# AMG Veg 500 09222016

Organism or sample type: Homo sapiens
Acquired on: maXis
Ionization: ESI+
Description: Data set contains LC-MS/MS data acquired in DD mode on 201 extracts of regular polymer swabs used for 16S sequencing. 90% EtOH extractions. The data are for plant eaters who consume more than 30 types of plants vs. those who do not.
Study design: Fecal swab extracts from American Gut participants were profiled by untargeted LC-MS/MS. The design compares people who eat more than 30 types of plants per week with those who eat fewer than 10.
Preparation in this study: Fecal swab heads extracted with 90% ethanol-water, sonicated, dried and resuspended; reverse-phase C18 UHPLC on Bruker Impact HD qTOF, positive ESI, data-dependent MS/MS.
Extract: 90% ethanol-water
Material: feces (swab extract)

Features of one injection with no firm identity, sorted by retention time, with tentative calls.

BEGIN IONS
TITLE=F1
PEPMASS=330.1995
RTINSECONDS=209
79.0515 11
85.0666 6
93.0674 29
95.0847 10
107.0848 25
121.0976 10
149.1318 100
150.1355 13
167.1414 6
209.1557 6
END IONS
Ion C17H29O6+, likely [M+H]+ of C17H28O6; structure open. Likely class: Carboxylic acids and derivatives. What was isolated is the M+1 isotope of that ion.

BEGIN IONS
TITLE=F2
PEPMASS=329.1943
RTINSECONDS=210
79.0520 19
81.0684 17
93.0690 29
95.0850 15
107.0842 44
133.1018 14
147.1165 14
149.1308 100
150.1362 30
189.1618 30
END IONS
Ion C17H29O6+, likely [M+H]+ of C17H28O6; structure open. Likely class: Carboxylic acids and derivatives.
Peak assignments: 81.0684 = C6H9+; 93.0690 = C7H9+; 95.0850 = C7H11+; 107.0842 = C8H11+; 147.1165 = C11H15+; 149.1308 = C11H17+; 189.1618 = C14H21+

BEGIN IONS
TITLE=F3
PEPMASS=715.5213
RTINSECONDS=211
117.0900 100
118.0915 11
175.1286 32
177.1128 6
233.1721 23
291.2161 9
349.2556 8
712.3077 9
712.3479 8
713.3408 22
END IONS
Tentatively PPG (12), CC(O)COC(C)COC(C)COC(C)COC(C)COC(C)COC(C)COC(C)COC(C)COC(C)COC(C)COC(C)CO or a related isomer (C36H74O13, [M+H]+).
Ranked candidates for C36H74O13 [M+H]+: PPG (12), CC(O)COC(C)COC(C)COC(C)COC(C)COC(C)COC(C)COC(C)COC(C)COC(C)COC(C)COC(C)CO 0.43; other 0.57
Peak assignments: 117.0900 = C6H13O2+; 233.1721 = C12H25O4+; 349.2556 = C18H37O6+

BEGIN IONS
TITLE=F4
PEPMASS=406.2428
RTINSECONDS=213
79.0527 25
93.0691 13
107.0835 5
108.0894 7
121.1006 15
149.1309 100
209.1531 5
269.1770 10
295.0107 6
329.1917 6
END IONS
Ion C19H36NO8+, likely [M+NH4]+ of C19H32O8; structure open.
Peak assignments: 79.0527 = C6H7+; 93.0691 = C7H9+; 121.1006 = C9H13+; 149.1309 = C11H17+; 329.1917 = C17H29O6+ (loss of C2H7NO2)

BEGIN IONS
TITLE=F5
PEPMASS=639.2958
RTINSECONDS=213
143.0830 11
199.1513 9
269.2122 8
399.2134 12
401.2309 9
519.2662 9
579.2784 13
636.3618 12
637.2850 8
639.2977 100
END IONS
No confident match or formula.

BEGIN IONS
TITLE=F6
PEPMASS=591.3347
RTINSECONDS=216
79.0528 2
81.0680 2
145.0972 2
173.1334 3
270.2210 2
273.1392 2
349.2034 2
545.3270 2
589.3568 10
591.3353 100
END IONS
Neutral losses: CH2O2 to 545.3270.

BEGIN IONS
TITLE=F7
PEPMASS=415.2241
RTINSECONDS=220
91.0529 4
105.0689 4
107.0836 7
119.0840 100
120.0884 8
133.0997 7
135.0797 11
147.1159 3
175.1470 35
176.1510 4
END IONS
Ranked ion formulas (unconfirmed): C23H31N2O5+ (score 0.14, explains 88%).

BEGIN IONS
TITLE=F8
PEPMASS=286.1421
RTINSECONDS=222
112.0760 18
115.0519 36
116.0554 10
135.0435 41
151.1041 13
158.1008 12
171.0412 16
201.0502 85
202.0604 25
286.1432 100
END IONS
Tentative composition C17H20NO3+.

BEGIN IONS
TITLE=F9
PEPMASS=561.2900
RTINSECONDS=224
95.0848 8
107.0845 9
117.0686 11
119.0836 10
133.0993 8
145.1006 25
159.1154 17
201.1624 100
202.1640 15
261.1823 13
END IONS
No confident match or formula.

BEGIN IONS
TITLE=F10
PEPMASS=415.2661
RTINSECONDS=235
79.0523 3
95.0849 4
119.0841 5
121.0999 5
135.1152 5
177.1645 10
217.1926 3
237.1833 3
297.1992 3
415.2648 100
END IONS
Unassigned.

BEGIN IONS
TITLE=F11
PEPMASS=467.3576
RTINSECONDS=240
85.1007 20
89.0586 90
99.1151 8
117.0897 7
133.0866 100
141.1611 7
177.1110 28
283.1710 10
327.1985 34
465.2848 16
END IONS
Ion C24H51O8+, likely [M+H]+ of C24H50O8; structure open.
Ranked candidates for C24H50O8 [M+H]+: CCCCCCCCCCOCCOCCOCCOCCOCCOCCOCCO 0.47; other 0.53
Peak assignments: 85.1007 = C6H13+; 89.0586 = C4H9O2+; 99.1151 = C7H15+; 117.0897 = C6H13O2+; 177.1110 = C8H17O4+; 283.1710 = C12H27O7+; 327.1985 = C14H31O8+

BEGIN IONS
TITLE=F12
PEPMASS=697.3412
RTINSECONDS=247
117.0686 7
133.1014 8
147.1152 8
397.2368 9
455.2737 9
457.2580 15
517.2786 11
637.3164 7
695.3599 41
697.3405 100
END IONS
Neutral losses: C2H4O2 to 637.3164.

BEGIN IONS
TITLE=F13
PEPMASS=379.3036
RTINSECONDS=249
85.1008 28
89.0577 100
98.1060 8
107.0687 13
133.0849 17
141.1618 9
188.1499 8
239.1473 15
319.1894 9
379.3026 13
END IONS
The ion is C20H43O6+. A better scan would help confirm this. Much of the strong signal is not assigned to this ion.

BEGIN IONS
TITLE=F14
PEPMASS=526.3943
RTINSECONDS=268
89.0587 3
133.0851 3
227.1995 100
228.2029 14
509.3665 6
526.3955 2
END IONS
Likely CCCCCCCCCCCC(=O)OCCOCCOCCOCCOCCOCCOCCO or a close isomer (C26H52O9, [M+NH4]+). Likely class: Fatty Acyls.
Ranked candidates for C26H52O9 [M+NH4]+: CCCCCCCCCCCC(=O)OCCOCCOCCOCCOCCOCCOCCO 0.73; other 0.27
Peak assignments: 227.1995 = C14H27O2+; 509.3665 = C26H53O9+ (loss of NH3); 526.3955 = C26H56NO9+ (precursor)

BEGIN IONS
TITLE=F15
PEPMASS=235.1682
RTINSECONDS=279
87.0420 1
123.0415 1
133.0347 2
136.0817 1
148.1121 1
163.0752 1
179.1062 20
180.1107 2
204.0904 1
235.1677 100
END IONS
The ion is C15H23O2+. A better scan would help confirm this.

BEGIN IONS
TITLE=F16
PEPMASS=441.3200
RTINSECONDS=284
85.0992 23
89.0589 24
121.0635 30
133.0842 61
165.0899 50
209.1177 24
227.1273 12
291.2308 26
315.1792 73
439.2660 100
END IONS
Ion C25H45O6+, likely [M+H]+ of C25H44O6; structure open. A better scan would help confirm this.
Ranked candidates for C25H44O6 [M+H]+: CCCCCCC(C)(C)c1ccc(OCCOCCOCCOCCOCCO)cc1 0.21; CCCCCCCCCc1ccc(OCCOCCOCCOCCOCCO)cc1 0.20; other 0.59
Peak assignments: 121.0635 = C8H9O+; 165.0899 = C10H13O2+; 291.2308 = C19H31O2+; 315.1792 = C16H27O6+

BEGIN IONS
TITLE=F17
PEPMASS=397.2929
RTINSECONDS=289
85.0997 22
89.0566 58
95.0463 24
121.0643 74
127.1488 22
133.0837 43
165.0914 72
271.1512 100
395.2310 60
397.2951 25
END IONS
The ion is C23H41O5+. A better scan would help confirm this.

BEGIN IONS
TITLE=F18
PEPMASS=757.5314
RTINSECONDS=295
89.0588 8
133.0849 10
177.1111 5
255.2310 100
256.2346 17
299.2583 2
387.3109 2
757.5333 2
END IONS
Likely CCCCCCCCCCCCCC(=O)OCCOCCOCCOCCOCCOCCOCCOCCOCCOCCOCCOCCO or a close isomer (C38H76O14, [M+H]+).
Ranked candidates for C38H76O14 [M+H]+: CCCCCCCCCCCCCC(=O)OCCOCCOCCOCCOCCOCCOCCOCCOCCOCCOCCOCCO 0.73; other 0.27
Peak assignments: 89.0588 = C4H9O2+; 133.0849 = C6H13O3+; 177.1111 = C8H17O4+; 255.2310 = C16H31O2+

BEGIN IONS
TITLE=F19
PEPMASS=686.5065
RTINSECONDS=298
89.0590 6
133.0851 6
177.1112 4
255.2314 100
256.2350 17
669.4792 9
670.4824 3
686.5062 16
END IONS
Unknown.

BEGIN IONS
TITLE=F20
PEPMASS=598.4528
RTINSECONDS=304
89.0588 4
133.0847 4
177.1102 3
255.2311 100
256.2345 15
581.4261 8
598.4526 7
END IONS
Likely CCCCCCCCCCCCCC(=O)OCCOCCOCCOCCOCCOCCOCCOCCO or a close isomer (C30H60O10, [M+NH4]+).
Ranked candidates for C30H60O10 [M+NH4]+: CCCCCCCCCCCCCC(=O)OCCOCCOCCOCCOCCOCCOCCOCCO 0.74; other 0.26
Peak assignments: 133.0847 = C6H13O3+; 255.2311 = C16H31O2+; 598.4526 = C30H64NO10+ (precursor)

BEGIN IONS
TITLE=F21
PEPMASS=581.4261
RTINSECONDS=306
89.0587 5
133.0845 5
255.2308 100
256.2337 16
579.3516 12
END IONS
Tentative composition C30H61O10+. Another ion of the same compound would help confirm this.
Peak assignments: 89.0587 = C4H9O2+; 133.0845 = C6H13O3+; 255.2308 = C16H31O2+

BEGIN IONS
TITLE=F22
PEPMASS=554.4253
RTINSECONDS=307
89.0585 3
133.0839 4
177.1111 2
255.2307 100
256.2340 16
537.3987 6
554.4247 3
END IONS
Likely CCCCCCCCCCCCCC(=O)OCCOCCOCCOCCOCCOCCOCCO or a close isomer (C28H56O9, [M+NH4]+).
Ranked candidates for C28H56O9 [M+NH4]+: CCCCCCCCCCCCCC(=O)OCCOCCOCCOCCOCCOCCOCCO 0.74; other 0.26
Peak assignments: 255.2307 = C16H31O2+; 554.4247 = C28H60NO9+ (precursor)

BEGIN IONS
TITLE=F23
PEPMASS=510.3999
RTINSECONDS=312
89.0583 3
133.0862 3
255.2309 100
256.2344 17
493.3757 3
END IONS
Tentatively CCCCCCCCCCCCCC(=O)OCCOCCOCCOCCOCCOCCO or a related isomer (C26H52O8, [M+NH4]+). Likely class: Fatty Acyls.
Ranked candidates for C26H52O8 [M+NH4]+: CCCCCCCCCCCCCC(=O)OCCOCCOCCOCCOCCOCCO 0.59; other 0.41
Peak assignments: 255.2309 = C16H31O2+

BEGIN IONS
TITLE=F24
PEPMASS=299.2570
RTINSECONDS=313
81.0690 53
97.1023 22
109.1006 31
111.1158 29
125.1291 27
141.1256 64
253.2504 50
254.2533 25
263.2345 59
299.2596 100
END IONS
Ranked ion formulas (unconfirmed): C18H35O3+ (score 0.56, explains 57%). If C18H35O3+: main product ions: 263.2345 C18H31O+, 253.2504 C17H33O+, 141.1256 C9H17O+, 111.1158 C8H15+, 109.1006 C8H13+, 81.0690 C6H9+. Neutral losses: 2 H2O to 263.2345, CH2O2 to 253.2504.

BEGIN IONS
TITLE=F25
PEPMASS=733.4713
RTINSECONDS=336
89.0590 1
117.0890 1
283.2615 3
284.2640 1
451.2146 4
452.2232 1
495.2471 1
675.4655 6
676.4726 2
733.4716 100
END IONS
Ranked ion formulas (unconfirmed): C38H69O13+ (score 0.27, explains 71%).

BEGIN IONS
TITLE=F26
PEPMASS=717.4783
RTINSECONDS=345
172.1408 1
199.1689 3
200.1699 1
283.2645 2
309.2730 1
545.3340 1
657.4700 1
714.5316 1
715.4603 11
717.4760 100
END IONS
Unknown.

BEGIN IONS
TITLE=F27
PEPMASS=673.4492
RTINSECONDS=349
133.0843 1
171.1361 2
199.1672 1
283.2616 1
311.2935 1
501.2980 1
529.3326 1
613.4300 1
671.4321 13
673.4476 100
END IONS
Tentative composition C34H66NaO11+.

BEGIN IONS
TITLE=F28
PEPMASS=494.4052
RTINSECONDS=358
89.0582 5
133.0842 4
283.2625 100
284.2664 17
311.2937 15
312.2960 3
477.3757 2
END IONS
The ion is C26H56NO7+. Much of the strong signal is not assigned to this ion.

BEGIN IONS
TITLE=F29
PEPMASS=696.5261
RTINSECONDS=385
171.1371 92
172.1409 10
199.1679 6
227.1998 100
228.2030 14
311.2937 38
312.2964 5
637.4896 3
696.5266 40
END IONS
Likely CCCCCCCCCCCC(=O)OCCOCCOCCOCCOCCOCCOCCOCCOC(=O)CCCCCCC or a close isomer (C36H70O11, [M+NH4]+). Likely class: Fatty Acyls.
Ranked candidates for C36H70O11 [M+NH4]+: CCCCCCCCCCCC(=O)OCCOCCOCCOCCOCCOCCOCCOCCOC(=O)CCCCCCC 0.72; CCCCCCCCCCCC(=O)OCCOCCOCCOCCOCCOCCOCCOCCOC(=O)C(CC)CCCC 0.06; other 0.22
Peak assignments: 171.1371 = C10H19O2+; 199.1679 = C12H23O2+; 227.1998 = C14H27O2+; 696.5266 = C36H74NO11+ (precursor)

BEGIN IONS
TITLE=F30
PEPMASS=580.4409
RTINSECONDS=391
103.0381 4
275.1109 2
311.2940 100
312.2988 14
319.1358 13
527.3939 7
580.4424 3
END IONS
The ion is C30H62NO9+. Another ion of the same compound would help confirm this.

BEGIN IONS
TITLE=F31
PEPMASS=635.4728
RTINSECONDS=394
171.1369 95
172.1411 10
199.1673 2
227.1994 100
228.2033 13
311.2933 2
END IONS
Tentatively CCCCCCCCCCCC(=O)OCCOCCOCCOCCOCCOCCOCCOC(=O)CCCCCCC or a related isomer (C34H66O10, [M+H]+).
Ranked candidates for C34H66O10 [M+H]+: CCCCCCCCCCCC(=O)OCCOCCOCCOCCOCCOCCOCCOC(=O)CCCCCCC 0.69; other 0.31
Peak assignments: 171.1369 = C10H19O2+; 227.1994 = C14H27O2+

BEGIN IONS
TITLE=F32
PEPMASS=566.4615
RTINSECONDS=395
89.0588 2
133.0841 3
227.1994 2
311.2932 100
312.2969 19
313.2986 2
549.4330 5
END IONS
Likely CCCCCCCCCCCCCCCCCC(=O)OCCOCCOCCOCCOCCOCCO or a close isomer (C30H60O8, [M+NH4]+).
Ranked candidates for C30H60O8 [M+NH4]+: CCCCCCCCCCCCCCCCCC(=O)OCCOCCOCCOCCOCCOCCO 0.72; other 0.28
Peak assignments: 311.2932 = C20H39O2+; 549.4330 = C30H61O8+ (loss of NH3)

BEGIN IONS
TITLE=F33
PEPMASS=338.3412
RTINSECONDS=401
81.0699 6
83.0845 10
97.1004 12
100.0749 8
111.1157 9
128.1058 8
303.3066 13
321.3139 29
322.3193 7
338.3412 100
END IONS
Unassigned.

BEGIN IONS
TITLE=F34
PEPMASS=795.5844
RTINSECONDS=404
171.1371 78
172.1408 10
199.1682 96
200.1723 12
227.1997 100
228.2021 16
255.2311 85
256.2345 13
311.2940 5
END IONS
Tentatively CCCCCCCCCCCC(=O)OCCOCCOCCOCCOCCOCCOCCOCCOCCOCCOC(=O)CCCCCCCCC or a related isomer (C42H82O13, [M+H]+).
Ranked candidates for C42H82O13 [M+H]+: CCCCCCCCCCCC(=O)OCCOCCOCCOCCOCCOCCOCCOCCOCCOCCOC(=O)CCCCCCCCC 0.67; other 0.33
Peak assignments: 171.1371 = C10H19O2+; 199.1682 = C12H23O2+; 227.1997 = C14H27O2+; 255.2311 = C16H31O2+
